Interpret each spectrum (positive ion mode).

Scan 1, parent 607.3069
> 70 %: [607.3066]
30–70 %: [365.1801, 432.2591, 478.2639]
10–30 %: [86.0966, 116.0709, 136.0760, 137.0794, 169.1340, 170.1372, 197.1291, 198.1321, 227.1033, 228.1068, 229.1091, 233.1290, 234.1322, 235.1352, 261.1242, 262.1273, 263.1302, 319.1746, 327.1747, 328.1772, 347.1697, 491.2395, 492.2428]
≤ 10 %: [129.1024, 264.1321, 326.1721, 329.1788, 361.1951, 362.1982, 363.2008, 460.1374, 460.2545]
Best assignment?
Likely formula C26H44N6O9 ([M+Na]+, ion C26H44N6NaO9+). This scan alone may not settle the call. Confidence 0.86. Observed at 192 s.
Peaks: 86.0966: C5H12N+; 116.0709: C5H10NO2+; 129.1024: C6H13N2O+; 136.0760: C8H10NO+; 137.0794: C4H10N4Na+; 169.1340: C9H17N2O+; 170.1372: C5H17N5Na+; 197.1291: C10H17N2O2+; 198.1321: C6H17N5NaO+; 228.1068: C6H15N5NaO3+; 229.1091: C12H13N4O+; 233.1290: C13H17N2O2+; 234.1322: C9H17N5NaO+; 235.1352: C17H17N+•; 263.1302: C16H15N4+; 478.2639: C21H37N5NaO6+; 492.2428: C21H35N5NaO7+; 607.3066: precursor

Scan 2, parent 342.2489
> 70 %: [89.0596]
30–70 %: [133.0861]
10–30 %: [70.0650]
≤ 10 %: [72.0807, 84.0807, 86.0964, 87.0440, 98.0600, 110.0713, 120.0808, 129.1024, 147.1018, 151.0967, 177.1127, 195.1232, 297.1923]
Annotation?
Likely formula C15H32O7 ([M+NH4]+, ion C15H36NO7+). Confidence 0.78. Observed at 193 s.
Chance of each structure for C15H32O7 [M+NH4]+: CC(C)OCCOCCOCCOCCOCCOCCO 0.14; CCCOCCOCCOCCOCCOCCOCCO 0.05; something else 0.81
Peaks: 89.0596: C4H9O2+; 177.1127: C8H17O4+; 195.1232: C8H19O5+

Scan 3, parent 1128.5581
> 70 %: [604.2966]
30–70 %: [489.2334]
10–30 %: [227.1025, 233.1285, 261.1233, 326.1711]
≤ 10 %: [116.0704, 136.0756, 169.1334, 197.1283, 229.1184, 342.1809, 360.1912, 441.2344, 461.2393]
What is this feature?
Low-mass fragments fit 169.1334 C9H17N2O+, 136.0756 C8H10NO+. Observed at 193 s.

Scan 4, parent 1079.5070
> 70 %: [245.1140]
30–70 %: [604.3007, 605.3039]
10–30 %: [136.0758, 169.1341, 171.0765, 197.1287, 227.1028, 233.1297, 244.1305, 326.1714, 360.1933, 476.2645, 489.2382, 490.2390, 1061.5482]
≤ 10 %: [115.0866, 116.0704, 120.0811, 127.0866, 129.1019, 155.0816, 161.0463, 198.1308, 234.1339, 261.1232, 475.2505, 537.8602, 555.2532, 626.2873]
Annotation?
Low-mass fragments fit 171.0765 C7H11N2O3+, 169.1341 C9H17N2O+, 155.0816 C7H11N2O2+, 136.0758 C8H10NO+, 127.0866 C6H11N2O+, 115.0866 C5H11N2O+. Commonly read as 136.0758 (tyrosine immonium), though other structures fit. Observed at 193 s.

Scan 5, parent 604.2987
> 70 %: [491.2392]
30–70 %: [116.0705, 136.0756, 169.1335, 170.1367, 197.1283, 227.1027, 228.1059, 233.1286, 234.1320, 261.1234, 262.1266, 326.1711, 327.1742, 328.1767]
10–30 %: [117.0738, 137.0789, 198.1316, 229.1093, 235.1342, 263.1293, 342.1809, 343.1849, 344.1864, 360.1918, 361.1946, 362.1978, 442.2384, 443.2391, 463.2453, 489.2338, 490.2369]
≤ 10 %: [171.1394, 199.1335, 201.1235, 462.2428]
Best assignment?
Likely beta-casochemotide-1, CC(C)C(NC(=O)C1CCCN1C(=O)C(N)Cc1ccc(O)cc1)C(=O)NC(CCC(=O)O)C(=O)N1CCCC1C(=O)O or a close isomer (C29H41N5O9, [M+H]+). Likely class: Polypeptides. Confidence 0.72. Observed at 194 s.
Chance of each structure for C29H41N5O9 [M+H]+: beta-casochemotide-1, CC(C)C(NC(=O)C1CCCN1C(=O)C(N)Cc1ccc(O)cc1)C(=O)NC(CCC(=O)O)C(=O)N1CCCC1C(=O)O 0.72; something else 0.28
Peaks: 116.0705: C5H10NO2+; 136.0756: C8H10NO+; 169.1335: C9H17N2O+; 197.1283: C10H17N2O2+; 201.1235: C9H17N2O3+; 227.1027: C10H15N2O4+; 229.1093: C12H13N4O+; 233.1286: C13H17N2O2+; 261.1234: C14H17N2O3+; 263.1293: C16H15N4+; 326.1711: C15H24N3O5+; 327.1742: C24H23O+; 342.1809: C19H24N3O3+; 344.1864: C20H26NO4+; 360.1918: C19H26N3O4+; 442.2384: C27H30N4O2+•; 443.2391: C21H35N2O8+; 463.2453: C24H35N2O7+; 489.2338: C24H33N4O7+; 491.2392: C25H35N2O8+

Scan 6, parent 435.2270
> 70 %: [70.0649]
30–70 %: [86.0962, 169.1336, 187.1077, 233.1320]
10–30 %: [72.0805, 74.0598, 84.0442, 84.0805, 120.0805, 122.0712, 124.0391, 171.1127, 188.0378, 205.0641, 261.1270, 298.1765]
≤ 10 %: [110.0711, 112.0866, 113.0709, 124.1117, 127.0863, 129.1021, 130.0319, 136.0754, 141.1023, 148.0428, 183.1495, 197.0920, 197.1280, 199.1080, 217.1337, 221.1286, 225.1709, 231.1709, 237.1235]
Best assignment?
Tentative composition C18H35N4O6S+. This ion alone may not settle the call. Confidence 0.62. Observed at 194 s.
Peaks: 70.0649: C4H8N+; 72.0805: C4H10N+; 74.0598: C3H8NO+; 84.0442: C4H6NO+; 84.0805: C5H10N+; 86.0962: C5H12N+; 110.0711: C5H8N3+; 112.0866: C5H10N3+; 120.0805: C8H10N+; 122.0712: C6H8N3+; 124.0391: C6H6NO2+; 124.1117: C8H14N+; 129.1021: C6H13N2O+; 130.0319: C5H8NOS+; 136.0754: C8H10NO+; 141.1023: C7H13N2O+; 148.0428: C5H10NO2S+; 169.1336: C9H17N2O+; 171.1127: C8H15N2O2+; 187.1077: C8H15N2O3+; 188.0378: C7H10NO3S+; 197.0920: C9H13N2O3+; 197.1280: C10H17N2O2+; 199.1080: C9H15N2O3+; 217.1337: C13H17N2O+; 221.1286: C12H17N2O2+; 225.1709: C11H21N4O+; 231.1709: C11H23N2O3+; 237.1235: C12H17N2O3+; 261.1270: C11H21N2O3S+; 298.1765: C14H24N3O4+

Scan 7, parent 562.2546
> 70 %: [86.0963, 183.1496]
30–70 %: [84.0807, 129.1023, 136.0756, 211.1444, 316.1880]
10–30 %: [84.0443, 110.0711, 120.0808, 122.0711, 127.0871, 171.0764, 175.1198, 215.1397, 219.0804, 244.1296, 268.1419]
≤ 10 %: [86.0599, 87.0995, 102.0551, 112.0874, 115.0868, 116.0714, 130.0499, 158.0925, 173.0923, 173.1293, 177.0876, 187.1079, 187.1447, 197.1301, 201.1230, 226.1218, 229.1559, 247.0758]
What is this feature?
Low-mass fragments fit 173.0923 C7H13N2O3+, 171.0764 C7H11N2O3+, 158.0925 C6H12N3O2+, 136.0756 C8H10NO+, 130.0499 C5H8NO3+, 129.1023 C6H13N2O+, 127.0871 C6H11N2O+, 122.0711 C6H8N3+, 120.0808 C8H10N+, 115.0868 C5H11N2O+, 110.0711 C5H8N3+, 102.0551 C4H8NO2+, 86.0963 C5H12N+, 86.0599 C4H8NO+, 84.0807 C5H10N+, 84.0443 C4H6NO+. Commonly read as 136.0756 (tyrosine immonium), 110.0711 (histidine immonium), 86.0963 (leucine or isoleucine immonium), though other structures fit. Observed at 194 s.

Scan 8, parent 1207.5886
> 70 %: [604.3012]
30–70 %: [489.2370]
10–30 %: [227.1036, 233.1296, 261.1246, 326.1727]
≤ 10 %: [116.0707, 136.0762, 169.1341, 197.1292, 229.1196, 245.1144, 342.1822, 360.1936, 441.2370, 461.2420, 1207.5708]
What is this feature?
The ion is C58H83N10O18+. Much of the strong signal is not assigned to this ion. Observed at 195 s.

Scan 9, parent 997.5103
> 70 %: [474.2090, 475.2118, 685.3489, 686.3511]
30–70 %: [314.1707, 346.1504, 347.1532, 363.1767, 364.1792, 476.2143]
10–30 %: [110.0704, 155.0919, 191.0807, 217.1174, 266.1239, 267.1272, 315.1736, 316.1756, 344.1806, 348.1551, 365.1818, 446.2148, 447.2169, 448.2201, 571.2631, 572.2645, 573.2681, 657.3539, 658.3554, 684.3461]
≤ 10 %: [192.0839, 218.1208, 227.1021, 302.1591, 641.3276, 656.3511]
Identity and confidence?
Tentative composition C46H69N12O13+. This scan alone may not settle the call. Confidence 0.72. Observed at 195 s.
Peaks: 110.0704: C5H8N3+; 227.1021: C10H15N2O4+; 302.1591: C14H24NO6+; 314.1707: C14H24N3O5+; 364.1792: C8H26N7O9+; 572.2645: C18H38N9O12+

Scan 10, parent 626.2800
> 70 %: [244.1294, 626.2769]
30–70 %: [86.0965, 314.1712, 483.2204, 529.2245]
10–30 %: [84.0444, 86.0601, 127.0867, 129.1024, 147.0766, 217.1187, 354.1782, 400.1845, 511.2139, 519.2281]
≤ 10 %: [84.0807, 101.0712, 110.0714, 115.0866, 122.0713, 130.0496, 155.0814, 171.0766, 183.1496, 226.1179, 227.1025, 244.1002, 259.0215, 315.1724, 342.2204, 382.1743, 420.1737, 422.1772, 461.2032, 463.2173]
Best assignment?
Tentatively beta-casochemotide-1, CC(C)C(NC(=O)C1CCCN1C(=O)C(N)Cc1ccc(O)cc1)C(=O)NC(CCC(=O)O)C(=O)N1CCCC1C(=O)O or a related isomer (C29H41N5O9, [M+Na]+). Likely class: Polypeptides. This scan alone may not settle the call. Confidence 0.60. Observed at 195 s.
Chance of each structure for C29H41N5O9 [M+Na]+: beta-casochemotide-1, CC(C)C(NC(=O)C1CCCN1C(=O)C(N)Cc1ccc(O)cc1)C(=O)NC(CCC(=O)O)C(=O)N1CCCC1C(=O)O 0.60; something else 0.40
Peaks: 84.0444: C4H6NO+; 84.0807: C5H10N+; 86.0601: C4H8NO+; 86.0965: C5H12N+; 101.0712: C4H9N2O+; 110.0714: C5H8N3+; 115.0866: C5H11N2O+; 122.0713: C6H8N3+; 127.0867: C6H11N2O+; 129.1024: C6H13N2O+; 130.0496: C5H8NO3+; 147.0766: C5H11N2O3+; 155.0814: C7H11N2O2+; 171.0766: C7H11N2O3+; 183.1496: C10H19N2O+; 217.1187: C9H17N2O4+; 227.1025: C10H15N2O4+; 244.1294: C10H18N3O4+; 259.0215: C11H8NaO6+; 314.1712: C14H24N3O5+; 382.1743: C19H25N3NaO4+; 483.2204: C23H32N4NaO6+; 519.2281: C22H34N5NaO8+•; 626.2769: precursor

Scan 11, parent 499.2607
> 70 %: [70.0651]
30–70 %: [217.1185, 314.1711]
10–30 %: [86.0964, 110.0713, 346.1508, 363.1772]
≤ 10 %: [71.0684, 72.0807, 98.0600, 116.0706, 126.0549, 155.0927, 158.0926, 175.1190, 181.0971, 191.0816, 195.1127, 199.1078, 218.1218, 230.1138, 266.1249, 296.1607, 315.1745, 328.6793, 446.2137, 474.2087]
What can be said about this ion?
Low-mass fragments fit 110.0713 C5H8N3+, 86.0964 C5H12N+, 72.0807 C4H10N+, 70.0651 C4H8N+. Commonly read as 70.0651 (proline immonium), though other structures fit. Observed at 196 s.

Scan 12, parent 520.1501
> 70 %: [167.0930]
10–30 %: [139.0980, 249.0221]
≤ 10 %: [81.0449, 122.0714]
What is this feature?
Low-mass fragments fit 167.0930 C7H11N4O+, 139.0980 C6H11N4+, 122.0714 C6H8N3+. Observed at 196 s.

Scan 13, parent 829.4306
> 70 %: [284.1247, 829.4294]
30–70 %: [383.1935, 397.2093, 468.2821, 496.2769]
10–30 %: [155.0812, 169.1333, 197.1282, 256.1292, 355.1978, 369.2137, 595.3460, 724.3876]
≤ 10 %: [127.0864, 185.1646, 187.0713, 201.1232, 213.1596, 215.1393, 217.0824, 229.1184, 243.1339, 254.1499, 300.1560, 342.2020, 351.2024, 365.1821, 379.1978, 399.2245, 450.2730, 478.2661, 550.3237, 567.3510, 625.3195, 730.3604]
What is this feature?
Tentative composition C36H61N8O14+. Confidence 0.64. Observed at 196 s.
Peaks: 127.0864: C6H11N2O+; 155.0812: C7H11N2O2+; 169.1333: C9H17N2O+; 185.1646: C10H21N2O+; 197.1282: C10H17N2O2+; 217.0824: C8H13N2O5+; 229.1184: C10H17N2O4+; 243.1339: C11H19N2O4+; 254.1499: C12H20N3O3+; 256.1292: C11H18N3O4+; 724.3876: C33H54N7O11+; 730.3604: C31H52N7O13+ (loss of C5H9NO); 829.4294: precursor

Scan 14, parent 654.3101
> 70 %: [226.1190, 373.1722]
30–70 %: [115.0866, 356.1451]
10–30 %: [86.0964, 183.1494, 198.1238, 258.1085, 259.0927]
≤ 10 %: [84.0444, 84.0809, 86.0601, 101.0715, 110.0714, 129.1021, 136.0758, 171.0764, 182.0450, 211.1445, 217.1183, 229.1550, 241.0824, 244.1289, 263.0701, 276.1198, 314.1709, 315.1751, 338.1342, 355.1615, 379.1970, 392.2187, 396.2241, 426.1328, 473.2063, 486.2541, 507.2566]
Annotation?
Likely formula C28H43N7O11 ([M+H]+, ion C28H44N7O11+). Likely class: Polypeptides. Confidence 0.83. Observed at 196 s.
Peaks: 84.0444: C4H6NO+; 86.0964: C5H12N+; 115.0866: C5H11N2O+; 182.0450: C8H8NO4+; 183.1494: C10H19N2O+; 198.1238: C9H16N3O2+; 211.1445: C11H19N2O2+; 226.1190: C10H16N3O3+; 229.1550: C11H21N2O3+; 244.1289: C10H18N3O4+; 258.1085: C10H16N3O5+; 259.0927: C10H15N2O6+; 263.0701: C17H11O3+; 314.1709: C14H24N3O5+; 356.1451: C15H22N3O7+; 392.2187: C20H30N3O5+

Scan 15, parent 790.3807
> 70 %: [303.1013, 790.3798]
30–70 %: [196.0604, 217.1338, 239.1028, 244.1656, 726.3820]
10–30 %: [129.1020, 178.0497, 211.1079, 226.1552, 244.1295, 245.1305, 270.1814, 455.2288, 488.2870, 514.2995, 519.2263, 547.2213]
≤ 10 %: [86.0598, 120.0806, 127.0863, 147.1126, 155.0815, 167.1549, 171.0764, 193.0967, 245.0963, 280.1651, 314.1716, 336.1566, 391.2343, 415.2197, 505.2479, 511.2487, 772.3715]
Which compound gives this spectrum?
Tentative composition C37H56N7O10S+. Confidence 0.59. Observed at 196 s.
Peaks: 86.0598: C4H8NO+; 120.0806: C8H10N+; 127.0863: C6H11N2O+; 129.1020: C6H13N2O+; 147.1126: C6H15N2O2+; 155.0815: C7H11N2O2+; 167.1549: C10H19N2+; 171.0764: C7H11N2O3+; 193.0967: C10H13N2O2+; 211.1079: C10H15N2O3+; 217.1338: C13H17N2O+; 226.1552: C11H20N3O2+; 239.1028: C11H15N2O4+; 244.1295: C10H18N3O4+; 244.1656: C11H22N3O3+; 270.1814: C13H24N3O3+; 280.1651: C14H22N3O3+; 547.2213: C26H35N4O7S+; 726.3820: C36H52N7O9+ (loss of CH4OS); 772.3715: C37H54N7O9S+ (loss of H2O); 790.3798: precursor

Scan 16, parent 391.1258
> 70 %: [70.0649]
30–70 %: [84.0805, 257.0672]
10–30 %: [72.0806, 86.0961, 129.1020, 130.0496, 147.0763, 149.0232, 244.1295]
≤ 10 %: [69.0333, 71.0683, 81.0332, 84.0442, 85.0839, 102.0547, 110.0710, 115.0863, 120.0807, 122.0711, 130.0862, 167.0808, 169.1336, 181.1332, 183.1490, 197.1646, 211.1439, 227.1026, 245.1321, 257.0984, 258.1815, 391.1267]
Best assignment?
Likely formula C17H18N4O7 ([M+H]+, ion C17H19N4O7+). Likely class: Pteridines and derivatives. Confidence 0.84. Observed at 196 s.
Chance of each structure for C17H18N4O7 [M+H]+: O=c1[nH]c(=O)c2nc(-c3ccccc3)c(=O)n(CC(O)C(O)C(O)CO)c2[nH]1 0.11; something else 0.89
Peaks: 70.0649: C4H8N+; 72.0806: C4H10N+; 81.0332: C5H5O+; 84.0442: C4H6NO+; 84.0805: C5H10N+; 86.0961: C5H12N+; 110.0710: C5H8N3+; 120.0807: C8H10N+; 122.0711: C6H8N3+; 129.1020: C6H13N2O+; 130.0496: C5H8NO3+; 147.0763: C5H11N2O3+; 149.0232: C8H5O3+; 227.1026: C10H15N2O4+; 257.0672: C12H9N4O3+; 391.1267: precursor

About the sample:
Organism or sample type: Escherichia coli
Instrument: Orbitrap ID-X
Extract: XAD resin
Method: Orbitrap ID-X LC-MS/MS
Data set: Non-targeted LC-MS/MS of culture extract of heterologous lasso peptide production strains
